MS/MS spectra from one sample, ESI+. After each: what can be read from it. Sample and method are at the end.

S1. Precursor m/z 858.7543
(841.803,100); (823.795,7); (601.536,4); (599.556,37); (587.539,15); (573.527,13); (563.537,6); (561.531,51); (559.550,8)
Best ion formula, uncertain: C54H100NO6+. Elutes at 27.1 min.

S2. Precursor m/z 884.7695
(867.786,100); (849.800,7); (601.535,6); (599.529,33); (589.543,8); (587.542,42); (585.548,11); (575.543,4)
Best ion formula, uncertain: C56H102NO6+. Much of the strong signal is not assigned to this ion. Elutes at 27.1 min.

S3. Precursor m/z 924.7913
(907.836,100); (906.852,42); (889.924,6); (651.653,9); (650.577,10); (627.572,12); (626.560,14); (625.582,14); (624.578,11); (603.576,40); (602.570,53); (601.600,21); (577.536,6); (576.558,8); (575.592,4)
Best ion formula, uncertain: C59H104NO6+. The selected precursor is its M+2 isotope peak. Elutes at 27.2 min.

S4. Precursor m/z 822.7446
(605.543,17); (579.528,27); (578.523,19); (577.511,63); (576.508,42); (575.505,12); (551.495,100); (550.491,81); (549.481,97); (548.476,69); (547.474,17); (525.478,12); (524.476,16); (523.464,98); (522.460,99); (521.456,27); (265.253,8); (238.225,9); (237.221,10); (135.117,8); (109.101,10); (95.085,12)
Best ion formula, uncertain: C51H98NO6+. The selected precursor is its M+2 isotope peak. Elutes at 27.2 min.

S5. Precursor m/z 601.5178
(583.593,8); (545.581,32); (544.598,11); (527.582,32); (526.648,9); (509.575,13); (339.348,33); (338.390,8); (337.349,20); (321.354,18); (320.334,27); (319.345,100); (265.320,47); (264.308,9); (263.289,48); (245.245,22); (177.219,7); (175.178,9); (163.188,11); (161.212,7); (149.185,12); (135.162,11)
Best ion formula, uncertain: C39H69O4+. This scan alone may not settle the call. Elutes at 27.3 min.

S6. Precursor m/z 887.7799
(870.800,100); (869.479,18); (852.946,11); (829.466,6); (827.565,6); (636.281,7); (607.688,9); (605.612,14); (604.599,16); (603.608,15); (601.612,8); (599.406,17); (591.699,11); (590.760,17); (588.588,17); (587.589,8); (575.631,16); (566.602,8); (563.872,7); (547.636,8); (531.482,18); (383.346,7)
Best ion formula, uncertain: C55H103N2O6+. Another ion of the same compound would help confirm this. Elutes at 27.3 min.

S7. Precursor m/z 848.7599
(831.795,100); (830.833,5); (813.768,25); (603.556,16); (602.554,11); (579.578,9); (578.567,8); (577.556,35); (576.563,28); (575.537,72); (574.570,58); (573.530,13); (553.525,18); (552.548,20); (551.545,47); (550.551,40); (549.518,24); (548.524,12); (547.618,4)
Best ion formula, uncertain: C53H100NO6+. The selected precursor is its M+2 isotope peak. Elutes at 27.4 min.

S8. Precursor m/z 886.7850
(869.830,100); (851.794,10); (603.541,5); (601.554,71) (C40H73O3+); (599.564,15) (C40H73NO2+•); (589.528,61); (587.564,67) (C39H73NO2+•)
The ion is C56H104NO6+. Class: Glycerolipids. This scan alone may not settle the call. Estimated probability 0.98. Elutes at 27.5 min.

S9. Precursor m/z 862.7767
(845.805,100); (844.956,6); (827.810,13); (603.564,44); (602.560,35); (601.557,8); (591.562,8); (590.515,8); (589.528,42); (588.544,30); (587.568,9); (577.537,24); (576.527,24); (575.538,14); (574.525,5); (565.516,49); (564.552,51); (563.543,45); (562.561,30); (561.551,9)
The ion is C54H102NO6+. The selected precursor is its M+2 isotope peak. Elutes at 27.5 min.

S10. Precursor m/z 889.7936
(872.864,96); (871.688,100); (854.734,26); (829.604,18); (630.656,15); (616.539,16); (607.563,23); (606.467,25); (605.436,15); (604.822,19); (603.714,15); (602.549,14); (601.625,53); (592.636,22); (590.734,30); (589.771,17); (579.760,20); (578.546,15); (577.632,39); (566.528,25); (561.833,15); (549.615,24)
Best ion formula, uncertain: C55H105N2O6+. Another ion of the same compound would help confirm this. Elutes at 27.8 min.

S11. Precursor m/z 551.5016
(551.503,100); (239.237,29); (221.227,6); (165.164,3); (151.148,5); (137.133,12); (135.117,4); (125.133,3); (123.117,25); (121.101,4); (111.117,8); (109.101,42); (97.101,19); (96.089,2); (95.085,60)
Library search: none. Tentative formulas, best first: C35H67O4+ (90% of fragment height). Assuming C35H67O4+: fragment formulas: 239.237 C16H31O+, 221.227 C16H29+, 165.164 C12H21+, 151.148 C11H19+, 137.133 C10H17+, 135.117 C10H15+, 125.133 C9H17+, 123.117 C9H15+, 121.101 C9H13+, 111.117 C8H15+, 109.101 C8H13+, 97.101 C7H13+, 95.085 C7H11+. Elutes at 27.8 min.

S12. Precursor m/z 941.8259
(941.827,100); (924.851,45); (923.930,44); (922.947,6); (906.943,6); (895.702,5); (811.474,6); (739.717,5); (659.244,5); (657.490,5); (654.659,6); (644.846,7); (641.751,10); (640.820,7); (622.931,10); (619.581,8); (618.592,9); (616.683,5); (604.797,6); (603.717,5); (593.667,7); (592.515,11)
Best ion formula, uncertain: C59H109N2O6+. Another ion of the same compound would help confirm this. Elutes at 27.8 min.

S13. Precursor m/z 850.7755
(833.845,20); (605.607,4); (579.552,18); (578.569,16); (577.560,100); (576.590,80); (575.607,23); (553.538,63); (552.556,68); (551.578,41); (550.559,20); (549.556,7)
Best ion formula, uncertain: C53H102NO6+. The selected precursor is its M+2 isotope peak. Elutes at 27.8 min.

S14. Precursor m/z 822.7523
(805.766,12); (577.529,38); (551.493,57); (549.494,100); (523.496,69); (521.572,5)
The ion is C51H100NO6+. Elutes at 27.8 min.

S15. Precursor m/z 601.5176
(601.519,100) (precursor); (545.493,8) (C36H65O3+ (loss of C3H4O)); (265.253,14) (C18H33O+); (263.237,17) (C18H31O+); (247.242,9) (C18H31+); (245.227,7) (C18H29+); (175.148,8) (C13H19+); (163.148,11) (C12H19+); (161.133,9) (C12H17+); (151.148,7) (C11H19+); (149.133,18) (C11H17+); (147.117,8) (C11H15+); (137.133,12) (C10H17+); (135.117,30) (C10H15+); (133.101,9) (C10H13+); (123.117,23) (C9H15+); (121.101,32) (C9H13+); (109.101,41) (C8H13+); (107.085,16) (C8H11+); (97.101,18) (C7H13+); (95.085,59) (C7H11+); (93.070,17) (C7H9+)
Ion C39H69O4+, likely [M+H-H2O]+ of C39H70O5; structure open. Estimated probability 0.85. Elutes at 27.9 min.

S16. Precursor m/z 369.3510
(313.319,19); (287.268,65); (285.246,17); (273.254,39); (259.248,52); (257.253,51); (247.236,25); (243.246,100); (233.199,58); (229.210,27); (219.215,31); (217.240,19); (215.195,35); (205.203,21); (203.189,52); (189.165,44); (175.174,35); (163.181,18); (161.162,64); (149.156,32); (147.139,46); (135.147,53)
Best ion formula, uncertain: C27H45+. This scan alone may not settle the call. Much of the strong signal is not assigned to this ion. Elutes at 27.9 min.

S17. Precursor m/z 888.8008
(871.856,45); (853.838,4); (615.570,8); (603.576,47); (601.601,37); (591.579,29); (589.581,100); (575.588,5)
The ion is C56H106NO6+. Elutes at 27.9 min.

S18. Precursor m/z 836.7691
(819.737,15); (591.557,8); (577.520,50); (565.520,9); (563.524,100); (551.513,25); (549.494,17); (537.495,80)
Best ion formula, uncertain: C52H102NO6+. Elutes at 27.9 min.

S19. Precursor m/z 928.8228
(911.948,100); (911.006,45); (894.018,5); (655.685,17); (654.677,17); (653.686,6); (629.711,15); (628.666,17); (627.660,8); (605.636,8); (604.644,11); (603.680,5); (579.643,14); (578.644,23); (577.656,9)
The ion is C59H108NO6+. The selected precursor is its M+2 isotope peak. Elutes at 28.0 min.

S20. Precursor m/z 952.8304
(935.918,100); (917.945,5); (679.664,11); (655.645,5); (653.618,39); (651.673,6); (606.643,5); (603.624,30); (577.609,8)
Best ion formula, uncertain: C61H110NO6+. This scan alone may not settle the call. Much of the strong signal is not assigned to this ion. Elutes at 28.0 min.

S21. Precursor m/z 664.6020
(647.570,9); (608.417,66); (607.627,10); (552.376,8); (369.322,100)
Best ion formula, uncertain: C45H78NO2+. This scan alone may not settle the call. Much of the strong signal is not assigned to this ion. Elutes at 28.0 min.

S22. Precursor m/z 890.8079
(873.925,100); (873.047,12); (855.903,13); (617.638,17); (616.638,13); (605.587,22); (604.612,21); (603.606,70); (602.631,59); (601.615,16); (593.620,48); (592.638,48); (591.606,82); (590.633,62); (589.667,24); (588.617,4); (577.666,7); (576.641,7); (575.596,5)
Best ion formula, uncertain: C56H106NO6+. The selected precursor is its M+2 isotope peak. Elutes at 28.0 min.

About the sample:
Acquired on: LTQ Velos ETD
Method: LC-MS/MS lipidomics positive mode
Run type: pooled QC
Title: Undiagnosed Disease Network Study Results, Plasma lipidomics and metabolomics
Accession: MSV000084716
